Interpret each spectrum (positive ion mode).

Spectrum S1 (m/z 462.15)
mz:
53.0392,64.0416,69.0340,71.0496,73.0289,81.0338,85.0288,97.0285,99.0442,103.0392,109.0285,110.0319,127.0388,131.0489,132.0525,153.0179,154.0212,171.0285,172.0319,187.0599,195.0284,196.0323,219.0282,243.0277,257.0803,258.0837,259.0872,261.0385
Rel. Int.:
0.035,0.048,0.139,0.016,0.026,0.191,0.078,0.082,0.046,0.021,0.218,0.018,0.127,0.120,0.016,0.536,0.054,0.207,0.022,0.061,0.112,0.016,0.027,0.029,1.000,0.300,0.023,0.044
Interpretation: Low-mass fragments fit 85.0288 C4H5O2+, 81.0338 C5H5O+, 69.0340 C4H5O+. No formula scored well. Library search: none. RT 3.7 min.

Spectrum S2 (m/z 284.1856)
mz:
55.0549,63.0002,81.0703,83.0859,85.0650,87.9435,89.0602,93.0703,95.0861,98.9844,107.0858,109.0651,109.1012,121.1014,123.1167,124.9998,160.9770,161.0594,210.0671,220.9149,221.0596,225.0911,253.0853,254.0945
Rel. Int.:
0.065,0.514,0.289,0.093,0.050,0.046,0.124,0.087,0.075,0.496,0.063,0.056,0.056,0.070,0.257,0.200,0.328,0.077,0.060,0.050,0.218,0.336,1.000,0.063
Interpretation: Low-mass fragments fit 123.1167 C9H15+, 109.1012 C8H13+, 109.0651 C7H9O+, 107.0858 C8H11+, 95.0861 C7H11+, 93.0703 C7H9+, 89.0602 C4H9O2+, 83.0859 C6H11+, 81.0703 C6H9+, 55.0549 C4H7+. No formula scored well. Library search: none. RT 3.4 min.

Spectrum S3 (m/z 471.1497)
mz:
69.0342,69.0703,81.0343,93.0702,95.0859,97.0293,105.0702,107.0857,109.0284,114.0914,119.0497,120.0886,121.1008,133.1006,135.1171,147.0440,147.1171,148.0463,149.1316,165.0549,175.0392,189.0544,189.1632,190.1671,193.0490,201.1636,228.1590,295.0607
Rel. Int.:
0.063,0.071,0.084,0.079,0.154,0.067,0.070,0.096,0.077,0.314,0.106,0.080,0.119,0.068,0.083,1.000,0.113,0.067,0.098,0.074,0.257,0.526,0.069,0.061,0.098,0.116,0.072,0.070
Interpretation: Low-mass fragments fit 107.0857 C8H11+, 105.0702 C8H9+, 97.0293 C5H5O2+, 95.0859 C7H11+, 93.0702 C7H9+, 81.0343 C5H5O+, 69.0703 C5H9+, 69.0342 C4H5O+. No formula scored well. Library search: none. RT 3.3 min.

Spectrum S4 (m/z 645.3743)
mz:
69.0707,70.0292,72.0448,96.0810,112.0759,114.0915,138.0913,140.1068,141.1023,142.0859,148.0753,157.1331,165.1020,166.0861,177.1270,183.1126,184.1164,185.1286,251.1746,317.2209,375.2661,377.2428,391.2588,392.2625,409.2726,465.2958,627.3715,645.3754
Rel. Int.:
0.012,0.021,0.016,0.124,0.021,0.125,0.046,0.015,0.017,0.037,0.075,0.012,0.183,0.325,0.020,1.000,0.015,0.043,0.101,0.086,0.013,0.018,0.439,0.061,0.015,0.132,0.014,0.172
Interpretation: Low-mass fragments fit 96.0810 C6H10N+. No formula scored well. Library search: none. RT 3.5 min.

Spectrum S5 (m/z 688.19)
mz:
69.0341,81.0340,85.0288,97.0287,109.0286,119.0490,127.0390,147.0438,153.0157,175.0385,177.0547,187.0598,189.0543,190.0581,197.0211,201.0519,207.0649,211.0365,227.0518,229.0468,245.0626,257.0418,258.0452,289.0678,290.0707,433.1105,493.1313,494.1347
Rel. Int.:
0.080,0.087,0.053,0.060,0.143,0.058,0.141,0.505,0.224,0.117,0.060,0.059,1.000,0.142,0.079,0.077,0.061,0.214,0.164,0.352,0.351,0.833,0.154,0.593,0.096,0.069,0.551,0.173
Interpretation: Best ion formula, uncertain: C31H36NaO16+. The selected precursor is its M+1 isotope peak. (p = 0.63). RT 3.3 min.

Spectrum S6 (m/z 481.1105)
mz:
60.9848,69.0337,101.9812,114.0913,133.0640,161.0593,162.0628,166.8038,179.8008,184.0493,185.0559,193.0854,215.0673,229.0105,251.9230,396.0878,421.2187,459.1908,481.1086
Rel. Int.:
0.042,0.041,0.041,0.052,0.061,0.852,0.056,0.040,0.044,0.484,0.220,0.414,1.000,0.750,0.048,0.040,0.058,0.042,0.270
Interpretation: No formula scored well. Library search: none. RT 3.5 min.

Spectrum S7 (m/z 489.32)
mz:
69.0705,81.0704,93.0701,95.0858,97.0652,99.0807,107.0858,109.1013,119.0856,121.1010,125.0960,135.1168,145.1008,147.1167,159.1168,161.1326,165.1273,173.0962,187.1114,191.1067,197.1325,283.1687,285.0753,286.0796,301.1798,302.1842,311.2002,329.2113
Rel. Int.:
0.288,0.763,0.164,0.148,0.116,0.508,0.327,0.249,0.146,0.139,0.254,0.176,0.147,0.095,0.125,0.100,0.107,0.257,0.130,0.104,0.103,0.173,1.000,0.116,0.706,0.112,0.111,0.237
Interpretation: Low-mass fragments fit 161.1326 C12H17+, 159.1168 C12H15+, 145.1008 C11H13+, 119.0856 C9H11+, 109.1013 C8H13+, 107.0858 C8H11+, 99.0807 C6H11O+, 97.0652 C6H9O+, 95.0858 C7H11+, 93.0701 C7H9+, 81.0704 C6H9+, 69.0705 C5H9+. No formula scored well. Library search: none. RT 3.6 min.

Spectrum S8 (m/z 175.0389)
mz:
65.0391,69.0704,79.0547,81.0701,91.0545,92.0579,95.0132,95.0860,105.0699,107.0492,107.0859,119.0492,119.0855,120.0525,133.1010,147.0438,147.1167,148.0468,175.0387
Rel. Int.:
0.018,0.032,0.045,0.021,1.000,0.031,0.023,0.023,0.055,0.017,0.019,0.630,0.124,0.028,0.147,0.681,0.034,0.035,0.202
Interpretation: No formula scored well. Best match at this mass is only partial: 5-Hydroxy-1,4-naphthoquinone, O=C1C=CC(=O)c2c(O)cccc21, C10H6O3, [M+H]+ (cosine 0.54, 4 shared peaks). RT 3.3 min.

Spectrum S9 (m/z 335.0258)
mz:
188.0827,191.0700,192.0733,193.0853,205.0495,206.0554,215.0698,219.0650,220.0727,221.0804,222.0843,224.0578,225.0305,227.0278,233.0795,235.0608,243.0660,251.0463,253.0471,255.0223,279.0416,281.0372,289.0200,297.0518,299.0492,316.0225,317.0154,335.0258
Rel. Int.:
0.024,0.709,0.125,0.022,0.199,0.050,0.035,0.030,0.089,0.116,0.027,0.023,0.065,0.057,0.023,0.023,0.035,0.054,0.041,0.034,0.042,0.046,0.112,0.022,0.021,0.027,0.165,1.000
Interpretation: Tentatively COc1cc(OC)c2c(=O)oc(CC(O)C(Cl)Cl)cc2c1 or a related isomer (C14H14Cl2O5, [M+H]+). The selected precursor is its M+2 isotope peak. (p = 0.58). RT 3.5 min.

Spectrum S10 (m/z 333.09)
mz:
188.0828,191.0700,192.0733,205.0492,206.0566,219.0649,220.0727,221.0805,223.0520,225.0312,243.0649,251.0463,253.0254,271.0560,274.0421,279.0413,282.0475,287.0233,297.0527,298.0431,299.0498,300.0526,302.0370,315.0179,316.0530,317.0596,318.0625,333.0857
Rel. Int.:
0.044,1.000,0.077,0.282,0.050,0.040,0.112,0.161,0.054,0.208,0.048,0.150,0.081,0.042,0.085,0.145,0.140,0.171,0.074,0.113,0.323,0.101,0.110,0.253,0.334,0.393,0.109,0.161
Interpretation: No formula scored well. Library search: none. RT 3.5 min.

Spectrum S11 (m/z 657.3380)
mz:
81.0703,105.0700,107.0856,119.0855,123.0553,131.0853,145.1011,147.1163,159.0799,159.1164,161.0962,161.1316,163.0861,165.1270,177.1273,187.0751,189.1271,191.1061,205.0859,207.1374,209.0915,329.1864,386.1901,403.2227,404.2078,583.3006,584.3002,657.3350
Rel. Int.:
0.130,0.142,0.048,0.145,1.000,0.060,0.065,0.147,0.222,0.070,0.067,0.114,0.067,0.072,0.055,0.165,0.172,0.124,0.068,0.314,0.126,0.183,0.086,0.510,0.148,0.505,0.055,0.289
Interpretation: Low-mass fragments fit 159.1164 C12H15+, 145.1011 C11H13+, 131.0853 C10H11+, 119.0855 C9H11+, 105.0700 C8H9+, 81.0703 C6H9+. No formula scored well. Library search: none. RT 3.3 min.

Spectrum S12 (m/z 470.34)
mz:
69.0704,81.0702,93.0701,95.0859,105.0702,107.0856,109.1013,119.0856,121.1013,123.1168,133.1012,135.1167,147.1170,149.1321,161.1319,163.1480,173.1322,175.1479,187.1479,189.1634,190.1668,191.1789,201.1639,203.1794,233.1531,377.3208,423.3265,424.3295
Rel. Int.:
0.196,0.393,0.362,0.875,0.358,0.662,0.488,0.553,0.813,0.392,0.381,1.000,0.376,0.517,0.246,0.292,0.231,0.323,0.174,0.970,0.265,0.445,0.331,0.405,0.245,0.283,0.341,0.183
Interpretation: Low-mass fragments fit 173.1322 C13H17+, 163.1480 C12H19+, 161.1319 C12H17+, 149.1321 C11H17+, 123.1168 C9H15+, 119.0856 C9H11+, 109.1013 C8H13+, 107.0856 C8H11+, 105.0702 C8H9+, 95.0859 C7H11+, 93.0701 C7H9+, 81.0702 C6H9+, 69.0704 C5H9+. No formula scored well. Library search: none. RT 3.6 min.

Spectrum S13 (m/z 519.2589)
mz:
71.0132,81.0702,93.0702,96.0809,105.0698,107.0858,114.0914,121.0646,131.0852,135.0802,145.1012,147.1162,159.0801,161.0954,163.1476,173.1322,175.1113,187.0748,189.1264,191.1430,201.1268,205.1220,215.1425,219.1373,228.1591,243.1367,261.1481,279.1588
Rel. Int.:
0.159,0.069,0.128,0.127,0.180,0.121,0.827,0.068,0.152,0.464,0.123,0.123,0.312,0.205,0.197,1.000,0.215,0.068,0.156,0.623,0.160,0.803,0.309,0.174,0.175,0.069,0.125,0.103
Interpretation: Low-mass fragments fit 173.1322 C13H17+, 163.1476 C12H19+, 145.1012 C11H13+, 131.0852 C10H11+, 107.0858 C8H11+, 105.0698 C8H9+, 96.0809 C6H10N+, 93.0702 C7H9+, 81.0702 C6H9+, 71.0132 C3H3O2+. No formula scored well. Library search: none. RT 3.8 min.

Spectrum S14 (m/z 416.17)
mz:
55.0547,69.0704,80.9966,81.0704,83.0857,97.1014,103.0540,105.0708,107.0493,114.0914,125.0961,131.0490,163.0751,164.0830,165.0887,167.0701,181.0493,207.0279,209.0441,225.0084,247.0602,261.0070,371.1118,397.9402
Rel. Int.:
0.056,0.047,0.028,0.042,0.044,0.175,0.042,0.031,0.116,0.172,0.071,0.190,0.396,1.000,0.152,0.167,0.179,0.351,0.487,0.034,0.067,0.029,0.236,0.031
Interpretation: Low-mass fragments fit 97.1014 C7H13+, 55.0547 C4H7+. No formula scored well. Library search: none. RT 3.7 min.

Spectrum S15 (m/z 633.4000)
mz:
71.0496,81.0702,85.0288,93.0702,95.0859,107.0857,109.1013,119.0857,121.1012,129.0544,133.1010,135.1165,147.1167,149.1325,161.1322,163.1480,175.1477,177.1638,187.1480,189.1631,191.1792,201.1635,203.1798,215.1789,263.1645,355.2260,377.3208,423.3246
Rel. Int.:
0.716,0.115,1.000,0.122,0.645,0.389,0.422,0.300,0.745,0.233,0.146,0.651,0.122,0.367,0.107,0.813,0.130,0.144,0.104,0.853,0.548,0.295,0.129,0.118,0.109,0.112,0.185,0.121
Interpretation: Low-mass fragments fit 163.1480 C12H19+, 161.1322 C12H17+, 149.1325 C11H17+, 119.0857 C9H11+, 109.1013 C8H13+, 107.0857 C8H11+, 95.0859 C7H11+, 93.0702 C7H9+, 85.0288 C4H5O2+, 81.0702 C6H9+, 71.0496 C4H7O+. No formula scored well. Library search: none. RT 3.6 min.

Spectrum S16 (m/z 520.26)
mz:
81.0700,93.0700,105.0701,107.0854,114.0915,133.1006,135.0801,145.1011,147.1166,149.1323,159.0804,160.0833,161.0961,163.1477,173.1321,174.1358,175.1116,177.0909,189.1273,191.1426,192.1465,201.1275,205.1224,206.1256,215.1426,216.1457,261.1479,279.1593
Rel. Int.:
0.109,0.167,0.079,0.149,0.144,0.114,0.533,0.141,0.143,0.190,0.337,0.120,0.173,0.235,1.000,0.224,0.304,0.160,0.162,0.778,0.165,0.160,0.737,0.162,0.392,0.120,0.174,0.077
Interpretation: Best ion formula, uncertain: C28H39O9+. The selected precursor is its M+1 isotope peak. (p = 0.53). RT 3.8 min.

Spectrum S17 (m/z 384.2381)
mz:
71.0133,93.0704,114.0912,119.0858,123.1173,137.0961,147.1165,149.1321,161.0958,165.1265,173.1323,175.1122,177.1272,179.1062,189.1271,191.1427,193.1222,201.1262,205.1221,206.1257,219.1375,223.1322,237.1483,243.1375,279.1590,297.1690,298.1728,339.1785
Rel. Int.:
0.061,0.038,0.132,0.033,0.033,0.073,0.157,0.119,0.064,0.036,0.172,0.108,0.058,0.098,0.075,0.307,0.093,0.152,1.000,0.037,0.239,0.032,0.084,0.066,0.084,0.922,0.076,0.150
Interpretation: Low-mass fragments fit 173.1323 C13H17+, 149.1321 C11H17+, 71.0133 C3H3O2+. No formula scored well. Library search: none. RT 3.3 min.

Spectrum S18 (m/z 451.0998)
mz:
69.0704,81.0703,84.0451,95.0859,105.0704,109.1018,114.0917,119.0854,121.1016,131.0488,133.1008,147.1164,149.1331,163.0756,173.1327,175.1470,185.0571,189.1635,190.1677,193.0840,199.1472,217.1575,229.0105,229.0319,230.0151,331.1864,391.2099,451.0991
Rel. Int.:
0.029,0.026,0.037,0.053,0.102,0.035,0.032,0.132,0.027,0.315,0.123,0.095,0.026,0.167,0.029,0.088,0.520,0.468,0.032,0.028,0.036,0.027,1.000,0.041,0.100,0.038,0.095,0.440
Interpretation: Low-mass fragments fit 119.0854 C9H11+, 105.0704 C8H9+, 95.0859 C7H11+. No formula scored well. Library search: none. RT 3.6 min.

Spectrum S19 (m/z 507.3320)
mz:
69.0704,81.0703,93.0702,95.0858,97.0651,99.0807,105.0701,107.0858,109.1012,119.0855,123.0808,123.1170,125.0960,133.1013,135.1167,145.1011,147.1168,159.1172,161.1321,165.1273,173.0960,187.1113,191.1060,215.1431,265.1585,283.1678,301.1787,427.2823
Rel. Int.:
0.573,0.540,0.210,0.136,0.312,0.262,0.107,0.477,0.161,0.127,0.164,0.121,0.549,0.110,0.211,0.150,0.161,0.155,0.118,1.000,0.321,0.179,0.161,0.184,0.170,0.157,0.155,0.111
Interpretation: Low-mass fragments fit 161.1321 C12H17+, 159.1172 C12H15+, 145.1011 C11H13+, 123.1170 C9H15+, 123.0808 C8H11O+, 119.0855 C9H11+, 109.1012 C8H13+, 107.0858 C8H11+, 105.0701 C8H9+, 99.0807 C6H11O+, 97.0651 C6H9O+, 95.0858 C7H11+, 93.0702 C7H9+, 81.0703 C6H9+, 69.0704 C5H9+. No formula scored well. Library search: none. RT 3.6 min.

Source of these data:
Species: Euphorbiaceae
Instrument: Q-Exactive Plus
Study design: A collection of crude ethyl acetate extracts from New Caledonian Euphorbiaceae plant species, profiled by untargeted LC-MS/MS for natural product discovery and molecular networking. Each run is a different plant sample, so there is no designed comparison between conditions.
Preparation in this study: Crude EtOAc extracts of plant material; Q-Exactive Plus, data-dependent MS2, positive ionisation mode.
Method: Q-Exactive Plus, ddMS2, positive mode
Extract: ethyl acetate
Material: plant crude extract
Setting: New Caledonia
Dataset: New Caledonian Euphorbiaceae part1
